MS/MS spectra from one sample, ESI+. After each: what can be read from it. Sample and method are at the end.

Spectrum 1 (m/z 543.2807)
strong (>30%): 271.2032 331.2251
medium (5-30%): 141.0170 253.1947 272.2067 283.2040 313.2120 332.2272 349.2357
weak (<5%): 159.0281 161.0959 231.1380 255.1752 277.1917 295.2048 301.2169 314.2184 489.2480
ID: Ion C27H43O11+, likely [M+H]+ of C27H42O11; structure open. (p = 0.90).
Fragment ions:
m/z 489.2480 C27H37O8+ (loss of 3 H2O)
m/z 349.2357 C21H33O4+ (loss of C6H10O7)
m/z 331.2251 C21H31O3+
m/z 301.2169 C20H29O2+
m/z 295.2048 C21H27O+
m/z 283.2040 C20H27O+
m/z 271.2032 C19H27O+
m/z 253.1947 C19H25+
m/z 141.0170 C6H5O4+
Chance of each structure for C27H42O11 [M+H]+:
CC12CCC(OC3OC(C(=O)O)C(O)C(O)C3O)CC1CCC1C2C(=O)CC2(C)C1CCC2(O)C(O)CO: 0.16
Cortolone-3-glucuronide, CC12CC(OC3OC(C(=O)O)C(O)C(O)C3O)CCC1CCC1C2C(=O)CC2(C)C1CCC2(O)C(O)CO: 0.07
CC12CCC(O)CC1CCC1C2C(O)CC2(C)C1CCC2(O)C(=O)COC1OC(C(=O)O)C(O)C(O)C1O: 0.04
not listed: 0.73

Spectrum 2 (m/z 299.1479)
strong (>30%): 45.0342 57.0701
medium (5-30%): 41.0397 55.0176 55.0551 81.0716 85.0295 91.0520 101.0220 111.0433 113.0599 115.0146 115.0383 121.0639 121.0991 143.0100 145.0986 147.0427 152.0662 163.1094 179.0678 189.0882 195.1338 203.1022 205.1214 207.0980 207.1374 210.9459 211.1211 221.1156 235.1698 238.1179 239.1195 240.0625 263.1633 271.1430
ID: By mass alone: 115.0383 C5H7O3+, 57.0701 C4H9+, 55.0551 C4H7+, 55.0176 C3H3O+, 45.0342 C2H5O+, 41.0397 C3H5+.

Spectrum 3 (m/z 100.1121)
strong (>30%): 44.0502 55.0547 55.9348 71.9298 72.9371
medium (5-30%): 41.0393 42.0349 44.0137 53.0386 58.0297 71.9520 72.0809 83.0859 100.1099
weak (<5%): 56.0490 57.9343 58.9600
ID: Ion C6H14N+, likely [M+H]+ of C6H13N; structure open. Much of the strong signal is not assigned to this ion.

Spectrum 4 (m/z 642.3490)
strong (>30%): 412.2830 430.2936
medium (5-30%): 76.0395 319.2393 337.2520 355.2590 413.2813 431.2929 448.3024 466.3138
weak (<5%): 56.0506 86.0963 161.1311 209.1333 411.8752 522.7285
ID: Tentatively CC(CCC(=O)NCC(=O)O)C1CCC2C3C(O)CC4CC(OC5OC(C(=O)O)C(O)C(O)C5O)CCC4(C)C3CC(O)C12C or a related isomer (C32H51NO12, [M+H]+). (p = 0.52).
Fragment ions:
m/z 466.3138 C26H44NO6+ (loss of C6H8O6)
m/z 431.2929 C30H39O2+
m/z 430.2936 C26H40NO4+
m/z 413.2813 C30H37O+
m/z 412.2830 C26H38NO3+
m/z 337.2520 C24H33O+
m/z 319.2393 C24H31+
m/z 161.1311 C12H17+
m/z 86.0963 C5H12N+
m/z 76.0395 C2H6NO2+
Chance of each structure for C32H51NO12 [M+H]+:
CC(CCC(=O)NCC(=O)O)C1CCC2C3C(O)CC4CC(OC5OC(C(=O)O)C(O)C(O)C5O)CCC4(C)C3CC(O)C12C: 0.17
CC(CCC(=O)NCC(=O)O)C1CCC2C3CCC4CC(OC5OC(C(=O)O)C(O)C(O)C5O)CC(O)C4(C)C3CC(O)C12C: 0.08
CC(CCC(=O)NCC(=O)O)C1CCC2C3C(O)C(OC4OC(C(=O)O)C(O)C(O)C4O)C4CC(O)CCC4(C)C3CCC12C (in silico): 0.03
not listed: 0.72

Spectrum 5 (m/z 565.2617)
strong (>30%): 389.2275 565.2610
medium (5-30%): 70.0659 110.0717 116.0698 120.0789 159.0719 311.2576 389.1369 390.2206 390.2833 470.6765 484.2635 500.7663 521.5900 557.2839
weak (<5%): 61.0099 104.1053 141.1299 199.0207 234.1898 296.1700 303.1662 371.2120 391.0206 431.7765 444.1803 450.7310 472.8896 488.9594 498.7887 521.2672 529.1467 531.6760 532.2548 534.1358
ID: Neutral losses: C6H8O6 to 389.2275. By mass alone: 116.0698 C5H10NO2+, 70.0659 C4H8N+.

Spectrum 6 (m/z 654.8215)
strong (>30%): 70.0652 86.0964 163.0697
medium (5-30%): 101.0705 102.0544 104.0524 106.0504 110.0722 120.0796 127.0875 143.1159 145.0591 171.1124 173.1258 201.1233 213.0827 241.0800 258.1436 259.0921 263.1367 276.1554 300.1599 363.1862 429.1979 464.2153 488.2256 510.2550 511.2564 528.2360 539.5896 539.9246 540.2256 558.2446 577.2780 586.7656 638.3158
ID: By mass alone: 127.0875 C6H11N2O+, 106.0504 C3H8NO3+, 102.0544 C4H8NO2+, 101.0705 C4H9N2O+, 86.0964 C5H12N+, 70.0652 C4H8N+.

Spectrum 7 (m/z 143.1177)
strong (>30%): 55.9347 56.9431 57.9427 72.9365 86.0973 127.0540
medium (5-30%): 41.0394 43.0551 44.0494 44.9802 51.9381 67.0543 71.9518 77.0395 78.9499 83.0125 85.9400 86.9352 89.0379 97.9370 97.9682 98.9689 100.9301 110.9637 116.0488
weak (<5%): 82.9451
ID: Best ion formula, uncertain: C7H15N2O+. Much of the strong signal is not assigned to this ion.

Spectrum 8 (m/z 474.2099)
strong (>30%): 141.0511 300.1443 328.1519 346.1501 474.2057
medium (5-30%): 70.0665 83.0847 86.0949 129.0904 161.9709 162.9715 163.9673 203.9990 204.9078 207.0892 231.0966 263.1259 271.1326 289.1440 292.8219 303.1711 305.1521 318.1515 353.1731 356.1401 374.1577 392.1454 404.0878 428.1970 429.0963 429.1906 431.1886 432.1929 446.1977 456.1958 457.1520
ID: Neutral losses: C6H10O4 to 328.1519, C8H13NO5 to 271.1326. By mass alone: 83.0847 C6H11+.

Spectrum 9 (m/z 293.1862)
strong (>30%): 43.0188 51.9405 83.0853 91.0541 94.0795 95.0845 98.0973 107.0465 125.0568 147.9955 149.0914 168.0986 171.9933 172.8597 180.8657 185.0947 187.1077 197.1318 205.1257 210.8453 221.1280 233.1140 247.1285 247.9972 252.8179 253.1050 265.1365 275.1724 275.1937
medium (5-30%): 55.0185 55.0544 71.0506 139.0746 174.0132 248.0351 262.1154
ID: By mass alone: 149.0914 C5H13N2O3+, 98.0973 C6H12N+, 91.0541 C7H7+, 83.0853 C6H11+, 55.0544 C4H7+, 55.0185 C3H3O+, 43.0188 C2H3O+.

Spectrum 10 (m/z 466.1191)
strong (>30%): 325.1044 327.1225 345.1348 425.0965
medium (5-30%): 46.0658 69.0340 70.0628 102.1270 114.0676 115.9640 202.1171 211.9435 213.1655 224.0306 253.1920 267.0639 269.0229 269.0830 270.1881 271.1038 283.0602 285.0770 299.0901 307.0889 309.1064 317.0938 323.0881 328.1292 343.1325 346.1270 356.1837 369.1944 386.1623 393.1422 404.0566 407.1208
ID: By mass alone: 102.1270 C6H16N+, 69.0340 C4H5O+, 46.0658 C2H8N+.

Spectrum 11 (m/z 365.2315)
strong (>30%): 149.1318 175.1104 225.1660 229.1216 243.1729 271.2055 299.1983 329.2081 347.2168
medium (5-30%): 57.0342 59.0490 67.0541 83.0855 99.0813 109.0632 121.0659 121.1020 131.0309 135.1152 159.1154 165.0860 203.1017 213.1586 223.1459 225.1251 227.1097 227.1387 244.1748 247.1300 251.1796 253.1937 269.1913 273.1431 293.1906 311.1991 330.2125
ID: Ion C21H33O5+, likely [M+H]+ of C21H32O5; structure open. (p = 0.77).
Fragment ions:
m/z 329.2081 C21H29O3+ (loss of 2 H2O)
m/z 311.1991 C21H27O2+ (loss of 3 H2O)
m/z 299.1983 C20H27O2+ (loss of CH6O3)
m/z 293.1906 C21H25O+ (loss of H8O4)
m/z 271.2055 C19H27O+ (loss of C2H6O4)
m/z 269.1913 C19H25O+ (loss of C2H8O4)
m/z 253.1937 C19H25+ (loss of C2H8O5)
m/z 251.1796 C19H23+ (loss of C2H10O5)
m/z 243.1729 C17H23O+ (loss of C4H10O4)
m/z 175.1104 C12H15O+ (loss of C9H18O4)
m/z 159.1154 C12H15+
m/z 149.1318 C11H17+
m/z 121.1020 C9H13+
m/z 99.0813 C6H11O+
m/z 83.0855 C6H11+
m/z 67.0541 C5H7+
m/z 59.0490 C3H7O+
m/z 57.0342 C3H5O+

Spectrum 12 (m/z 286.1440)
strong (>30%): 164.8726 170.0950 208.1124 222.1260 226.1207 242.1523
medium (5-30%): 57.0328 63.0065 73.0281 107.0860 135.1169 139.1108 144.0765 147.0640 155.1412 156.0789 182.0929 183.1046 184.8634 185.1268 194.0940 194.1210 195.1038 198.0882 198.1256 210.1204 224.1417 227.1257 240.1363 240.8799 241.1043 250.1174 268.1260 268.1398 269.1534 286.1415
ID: Composition C17H20NO3+; not identified further. (p = 0.98).
Fragment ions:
m/z 286.1415 C17H20NO3+ (precursor)
m/z 242.1523 C16H20NO+ (loss of CO2)
m/z 240.1363 C16H18NO+ (loss of CH2O2)
m/z 226.1207 C15H16NO+ (loss of C2H4O2)
m/z 224.1417 C16H18N+ (loss of CH2O3)
m/z 222.1260 C16H16N+ (loss of CH2O2 + H2O)
m/z 208.1124 C15H14N+ (loss of C2H6O3)
m/z 194.0940 C11H14O3+•
m/z 182.0929 C10H14O3+•
m/z 170.0950 C12H12N+ (loss of C5H8O3)
m/z 139.1108 C9H15O+ (loss of C8H5NO2)
m/z 135.1169 C10H15+ (loss of C7H5NO3)
m/z 107.0860 C8H11+ (loss of C9H9NO3)
m/z 73.0281 C3H5O2+
m/z 63.0065 CH3O3+
m/z 57.0328 C3H5O+
Chance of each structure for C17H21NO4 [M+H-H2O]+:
CCC1(CC(=O)O)OCCc2c1[nH]c1c(C(C)O)cccc21: 0.22
not listed: 0.78

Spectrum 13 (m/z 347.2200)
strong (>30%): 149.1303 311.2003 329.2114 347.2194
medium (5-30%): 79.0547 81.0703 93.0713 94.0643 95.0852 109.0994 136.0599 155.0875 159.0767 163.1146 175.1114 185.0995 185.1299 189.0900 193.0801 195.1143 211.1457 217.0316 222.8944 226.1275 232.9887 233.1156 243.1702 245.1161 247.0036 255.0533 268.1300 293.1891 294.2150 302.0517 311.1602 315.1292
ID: Best ion formula, uncertain: C21H31O4+. Much of the strong signal is not assigned to this ion.

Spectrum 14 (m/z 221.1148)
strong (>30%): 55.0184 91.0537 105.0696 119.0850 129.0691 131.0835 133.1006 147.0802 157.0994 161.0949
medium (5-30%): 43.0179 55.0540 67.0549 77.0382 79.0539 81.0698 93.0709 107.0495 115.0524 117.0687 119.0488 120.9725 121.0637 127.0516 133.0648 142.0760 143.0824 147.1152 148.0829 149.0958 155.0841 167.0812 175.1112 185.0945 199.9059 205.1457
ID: Best ion formula, uncertain: C11H18NaO3+. (p = 0.55).
Fragment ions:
m/z 161.0949 C11H13O+ (loss of H5NaO2)
m/z 149.0958 C10H13O+ (loss of CH5NaO2)
m/z 147.0802 C10H11O+ (loss of CH7NaO2)
m/z 133.1006 C10H13+ (loss of CH5NaO3)
m/z 133.0648 C9H9O+ (loss of C2H9NaO2)
m/z 129.0691 C10H9+ (loss of CH9NaO3)
m/z 121.0637 C8H9O+ (loss of C3H9NaO2)
m/z 119.0850 C9H11+ (loss of C2H7NaO3)
m/z 119.0488 C8H7O+ (loss of C3H11NaO2)
m/z 117.0687 C9H9+ (loss of C2H9NaO3)
m/z 107.0495 C7H7O+ (loss of C4H11NaO2)
m/z 105.0696 C8H9+ (loss of C3H9NaO3)
m/z 93.0709 C7H9+ (loss of C4H9NaO3)
m/z 91.0537 C7H7+ (loss of C4H11NaO3)
m/z 81.0698 C6H9+ (loss of C5H9NaO3)
m/z 79.0539 C6H7+ (loss of C5H11NaO3)
m/z 77.0382 C6H5+ (loss of C5H13NaO3)
m/z 67.0549 C5H7+ (loss of C6H11NaO3)
m/z 55.0540 C4H7+ (loss of C7H11NaO3)
m/z 55.0184 C3H3O+ (loss of C8H15NaO2)
m/z 43.0179 C2H3O+ (loss of C9H15NaO2)

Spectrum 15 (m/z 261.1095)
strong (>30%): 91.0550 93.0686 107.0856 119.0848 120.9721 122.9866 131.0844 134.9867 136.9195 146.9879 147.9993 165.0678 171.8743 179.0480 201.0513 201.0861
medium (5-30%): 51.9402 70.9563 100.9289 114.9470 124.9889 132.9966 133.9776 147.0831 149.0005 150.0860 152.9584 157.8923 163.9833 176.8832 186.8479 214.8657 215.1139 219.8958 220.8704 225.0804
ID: Best ion formula, uncertain: C13H18NaO4+. Much of the strong signal is not assigned to this ion.

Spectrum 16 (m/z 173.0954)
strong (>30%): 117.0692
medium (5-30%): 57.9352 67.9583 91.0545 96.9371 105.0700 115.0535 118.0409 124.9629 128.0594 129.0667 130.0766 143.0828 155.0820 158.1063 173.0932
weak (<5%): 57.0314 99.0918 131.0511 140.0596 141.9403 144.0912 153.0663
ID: Best ion formula, uncertain: C12H13O+. This spectrum alone may not be enough to confirm it. (p = 0.60).
Fragment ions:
m/z 117.0692 C9H9+ (loss of C3H4O)
m/z 115.0535 C9H7+ (loss of C3H6O)
m/z 105.0700 C8H9+ (loss of C4H4O)
m/z 91.0545 C7H7+ (loss of C5H6O)

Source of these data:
Organism or sample type: Homo sapiens
Instrument: 6545 Q-TOF LC/MS
Dataset: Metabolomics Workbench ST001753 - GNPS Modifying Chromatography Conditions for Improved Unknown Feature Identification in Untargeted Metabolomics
